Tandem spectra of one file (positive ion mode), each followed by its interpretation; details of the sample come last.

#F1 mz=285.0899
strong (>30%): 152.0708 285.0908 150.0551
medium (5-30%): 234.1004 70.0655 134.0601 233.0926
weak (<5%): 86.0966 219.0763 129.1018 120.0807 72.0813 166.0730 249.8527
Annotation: Candidate ion formulas, none certain: C12H17N2O4S+, score 0.76. Top candidate: [M+H]+ of C12H16N2O4S. Under C12H17N2O4S+: peaks explained: 233.0926 C12H13N2O3+, 152.0708 C8H10NO2+, 150.0551 C8H8NO2+, 134.0601 C8H8NO+, 86.0966 C5H12N+, 70.0655 C4H8N+. Elutes at 1.5 min.

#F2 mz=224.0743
strong (>30%): 135.0264 [C8H7S+] 120.0809 [C8H10N+]
medium (5-30%): 224.0745 [C11H14NO2S+ (precursor)] 155.9750 178.0685 [C10H12NS+] 200.9722
weak (<5%): 177.9565 161.0423 [C10H9S+] 76.0218 [C2H6NS+] 207.0469 [C11H11O2S+] 58.9955 [C2H3S+] 113.9641 86.9900 91.0544 105.0006 156.9829 119.0733 159.9697 73.0289 144.0808 174.9930 136.0294 121.0843 141.9588
Annotation: [M+H]+ of C11H13NO2S; best candidate, uncertain: 2-benzyl-1,3-thiazolidine-4-carboxylic acid, O=C(O)C1CSC(Cc2ccccc2)N1. Class: Carboxylic acids and derivatives. (p = 0.67). Elutes at 2.3 min.
Ranked candidates for C11H13NO2S [M+H]+: 67% 2-benzyl-1,3-thiazolidine-4-carboxylic acid, O=C(O)C1CSC(Cc2ccccc2)N1 | 4% 2-(4-methylphenyl)-1,3-thiazolidine-4-carboxylic acid, Cc1ccc(C2NC(C(=O)O)CS2)cc1 | 29% not listed

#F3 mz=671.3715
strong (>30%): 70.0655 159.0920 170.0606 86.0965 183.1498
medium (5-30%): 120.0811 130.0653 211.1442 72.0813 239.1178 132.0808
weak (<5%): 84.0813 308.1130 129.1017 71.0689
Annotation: By mass alone: 159.0920 C10H11N2+, 132.0808 C9H10N+, 130.0653 C9H8N+, 120.0811 C8H10N+, 86.0965 C5H12N+, 72.0813 C4H10N+, 70.0655 C4H8N+. Commonly read as 159.0920 (tryptophan immonium), 130.0653 (indole methylene), 120.0811 (phenylalanine immonium), though other structures fit. Elutes at 3.7 min.
